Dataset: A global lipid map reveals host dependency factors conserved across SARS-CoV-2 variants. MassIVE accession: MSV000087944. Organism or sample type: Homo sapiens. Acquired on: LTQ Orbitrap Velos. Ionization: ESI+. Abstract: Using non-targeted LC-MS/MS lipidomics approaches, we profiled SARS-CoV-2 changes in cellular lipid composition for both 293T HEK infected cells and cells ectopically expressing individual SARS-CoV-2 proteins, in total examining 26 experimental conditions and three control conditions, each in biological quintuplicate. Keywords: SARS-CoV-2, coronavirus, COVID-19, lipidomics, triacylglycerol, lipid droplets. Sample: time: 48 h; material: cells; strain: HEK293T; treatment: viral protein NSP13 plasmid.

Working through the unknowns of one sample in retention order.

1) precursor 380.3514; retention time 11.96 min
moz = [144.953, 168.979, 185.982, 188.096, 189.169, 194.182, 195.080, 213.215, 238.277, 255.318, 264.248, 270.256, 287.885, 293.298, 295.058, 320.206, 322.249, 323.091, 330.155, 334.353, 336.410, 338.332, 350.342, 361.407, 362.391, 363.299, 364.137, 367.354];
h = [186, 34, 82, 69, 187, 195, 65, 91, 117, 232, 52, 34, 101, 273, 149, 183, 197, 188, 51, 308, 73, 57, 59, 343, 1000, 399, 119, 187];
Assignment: Composition C22H47NNaO2+; not identified further. This ion alone may not settle the call. Much of the strong signal is not assigned to this ion.

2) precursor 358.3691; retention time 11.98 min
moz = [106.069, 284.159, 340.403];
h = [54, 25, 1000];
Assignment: Composition C22H48NO2+; not identified further. Much of the strong signal is not assigned to this ion.

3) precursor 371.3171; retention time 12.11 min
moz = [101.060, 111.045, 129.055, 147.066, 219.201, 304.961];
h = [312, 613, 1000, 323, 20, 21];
label = ["C5H9O2+", "C6H7O2+", "C6H9O3+", "C6H11O4+", "", ""]
Assignment: [M+H]+ of C22H42O4, probably Di(2-ethylhexyl) adipate, CCCCC(CC)COC(=O)CCCCC(=O)OCC(CC)CCCC. Confidence 0.76.
Candidates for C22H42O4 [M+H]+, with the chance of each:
Di(2-ethylhexyl) adipate, CCCCC(CC)COC(=O)CCCCC(=O)OCC(CC)CCCC: 0.76
Dioctyl adipate, CCCCCCCCOC(=O)CCCCC(=O)OCCCCCCCC: 0.07
something else: 0.17

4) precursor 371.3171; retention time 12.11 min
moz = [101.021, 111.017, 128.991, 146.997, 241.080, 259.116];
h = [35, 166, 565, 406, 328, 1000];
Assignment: Composition C22H43O4+; not identified further. A better scan would help confirm this. Much of the strong signal is not assigned to this ion.

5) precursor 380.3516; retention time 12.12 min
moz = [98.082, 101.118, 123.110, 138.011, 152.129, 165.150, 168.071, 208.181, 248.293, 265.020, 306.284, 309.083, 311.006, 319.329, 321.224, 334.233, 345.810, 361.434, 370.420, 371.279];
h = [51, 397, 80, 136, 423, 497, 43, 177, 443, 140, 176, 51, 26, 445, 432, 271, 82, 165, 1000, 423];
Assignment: Best ion formula, uncertain: C22H47NNaO2+. This ion alone may not settle the call. Much of the strong signal is not assigned to this ion.

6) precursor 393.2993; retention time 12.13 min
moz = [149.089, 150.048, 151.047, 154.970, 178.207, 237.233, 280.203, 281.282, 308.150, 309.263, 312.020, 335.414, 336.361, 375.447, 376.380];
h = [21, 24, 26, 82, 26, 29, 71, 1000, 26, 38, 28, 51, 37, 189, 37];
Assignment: Composition C22H42NaO4+; not identified further. This ion alone may not settle the call.

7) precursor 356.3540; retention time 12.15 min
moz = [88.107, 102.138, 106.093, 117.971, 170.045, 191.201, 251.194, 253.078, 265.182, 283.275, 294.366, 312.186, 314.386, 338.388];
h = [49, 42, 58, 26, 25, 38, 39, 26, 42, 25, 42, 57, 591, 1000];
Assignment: Best ion formula, uncertain: C22H46NO2+. Much of the strong signal is not assigned to this ion.

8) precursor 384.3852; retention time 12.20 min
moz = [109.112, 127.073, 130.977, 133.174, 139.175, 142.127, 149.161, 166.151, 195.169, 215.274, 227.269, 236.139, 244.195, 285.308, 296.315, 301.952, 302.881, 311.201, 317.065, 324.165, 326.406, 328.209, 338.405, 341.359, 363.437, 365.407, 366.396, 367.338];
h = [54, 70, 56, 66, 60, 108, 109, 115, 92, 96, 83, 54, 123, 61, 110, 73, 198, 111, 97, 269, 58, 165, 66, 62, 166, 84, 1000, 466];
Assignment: Best ion formula, uncertain: C24H50NO2+. Much of the strong signal is not assigned to this ion.

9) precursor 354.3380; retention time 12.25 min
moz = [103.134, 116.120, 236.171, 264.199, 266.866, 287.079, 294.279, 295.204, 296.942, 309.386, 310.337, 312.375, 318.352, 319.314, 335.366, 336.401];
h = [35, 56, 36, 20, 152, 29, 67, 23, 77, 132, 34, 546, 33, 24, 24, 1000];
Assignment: Best ion formula, uncertain: C22H44NO2+. A better scan would help confirm this. Much of the strong signal is not assigned to this ion.

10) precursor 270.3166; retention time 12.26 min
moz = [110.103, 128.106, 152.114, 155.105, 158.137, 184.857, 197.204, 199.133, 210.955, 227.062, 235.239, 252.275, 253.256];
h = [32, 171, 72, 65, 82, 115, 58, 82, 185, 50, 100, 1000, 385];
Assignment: Composition C18H40N+; not identified further. Much of the strong signal is not assigned to this ion.

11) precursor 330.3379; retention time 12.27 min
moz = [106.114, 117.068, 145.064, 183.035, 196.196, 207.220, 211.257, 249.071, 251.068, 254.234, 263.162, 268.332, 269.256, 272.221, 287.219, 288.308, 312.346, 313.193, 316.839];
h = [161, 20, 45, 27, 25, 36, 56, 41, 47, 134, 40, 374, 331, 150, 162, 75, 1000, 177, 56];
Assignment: Best ion formula, uncertain: C20H44NO2+. Much of the strong signal is not assigned to this ion.

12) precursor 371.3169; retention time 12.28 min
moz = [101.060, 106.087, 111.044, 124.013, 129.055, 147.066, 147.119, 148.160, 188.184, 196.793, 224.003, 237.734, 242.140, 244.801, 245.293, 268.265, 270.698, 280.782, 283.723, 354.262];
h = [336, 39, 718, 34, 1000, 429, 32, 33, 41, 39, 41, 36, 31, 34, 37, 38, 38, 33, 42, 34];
label = ["C5H9O2+", "", "C6H7O2+", "", "C6H9O3+", "C6H11O4+", "", "", "", "", "", "", "", "", "", "", "", "", "", ""]
Assignment: Tentatively Di(2-ethylhexyl) adipate, CCCCC(CC)COC(=O)CCCCC(=O)OCC(CC)CCCC (C22H42O4, [M+H]+). Likely class: Fatty Acyls. Confidence 0.65.
Candidates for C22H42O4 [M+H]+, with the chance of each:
Di(2-ethylhexyl) adipate, CCCCC(CC)COC(=O)CCCCC(=O)OCC(CC)CCCC: 0.65
Dioctyl adipate, CCCCCCCCOC(=O)CCCCC(=O)OCCCCCCCC: 0.11
something else: 0.24

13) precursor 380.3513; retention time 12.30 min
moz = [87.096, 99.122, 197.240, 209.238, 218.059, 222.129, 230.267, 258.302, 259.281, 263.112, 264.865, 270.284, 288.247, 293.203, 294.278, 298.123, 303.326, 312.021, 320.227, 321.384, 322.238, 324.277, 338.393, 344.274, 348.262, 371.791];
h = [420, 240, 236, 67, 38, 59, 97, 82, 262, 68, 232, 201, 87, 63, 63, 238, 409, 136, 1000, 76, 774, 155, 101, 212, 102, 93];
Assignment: Composition C22H47NNaO2+; not identified further. This ion alone may not settle the call. Much of the strong signal is not assigned to this ion.

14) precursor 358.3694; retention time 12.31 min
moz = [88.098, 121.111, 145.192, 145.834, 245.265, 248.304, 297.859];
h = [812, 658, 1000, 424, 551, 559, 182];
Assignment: Best ion formula, uncertain: C22H48NO2+. Much of the strong signal is not assigned to this ion.

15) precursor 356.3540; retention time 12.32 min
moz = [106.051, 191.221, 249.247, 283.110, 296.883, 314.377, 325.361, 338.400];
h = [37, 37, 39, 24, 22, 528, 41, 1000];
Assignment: Composition C22H46NO2+; not identified further. A better scan would help confirm this. Much of the strong signal is not assigned to this ion.

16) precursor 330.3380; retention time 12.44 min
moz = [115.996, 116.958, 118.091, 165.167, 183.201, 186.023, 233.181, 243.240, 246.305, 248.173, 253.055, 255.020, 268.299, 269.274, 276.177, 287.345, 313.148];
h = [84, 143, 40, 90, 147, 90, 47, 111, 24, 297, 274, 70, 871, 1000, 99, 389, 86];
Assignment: Composition C20H44NO2+; not identified further.

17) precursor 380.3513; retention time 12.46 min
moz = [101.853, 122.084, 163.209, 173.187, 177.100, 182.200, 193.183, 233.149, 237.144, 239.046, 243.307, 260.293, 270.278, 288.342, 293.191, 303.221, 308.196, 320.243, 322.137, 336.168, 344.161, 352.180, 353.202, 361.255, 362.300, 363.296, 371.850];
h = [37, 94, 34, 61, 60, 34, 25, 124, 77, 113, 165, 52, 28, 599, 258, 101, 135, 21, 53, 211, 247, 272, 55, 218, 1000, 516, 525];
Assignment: Best ion formula, uncertain: C22H47NNaO2+. This ion alone may not settle the call. Much of the strong signal is not assigned to this ion.

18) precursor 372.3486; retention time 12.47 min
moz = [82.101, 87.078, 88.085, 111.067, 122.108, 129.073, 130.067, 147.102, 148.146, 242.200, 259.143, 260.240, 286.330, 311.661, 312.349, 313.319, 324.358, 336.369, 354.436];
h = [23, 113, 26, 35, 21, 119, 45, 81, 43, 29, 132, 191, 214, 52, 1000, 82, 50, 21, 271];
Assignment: Best ion formula, uncertain: C22H46NO3+.

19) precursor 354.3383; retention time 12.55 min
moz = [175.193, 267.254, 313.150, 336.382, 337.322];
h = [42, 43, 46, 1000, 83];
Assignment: Best ion formula, uncertain: C22H44NO2+. Much of the strong signal is not assigned to this ion.
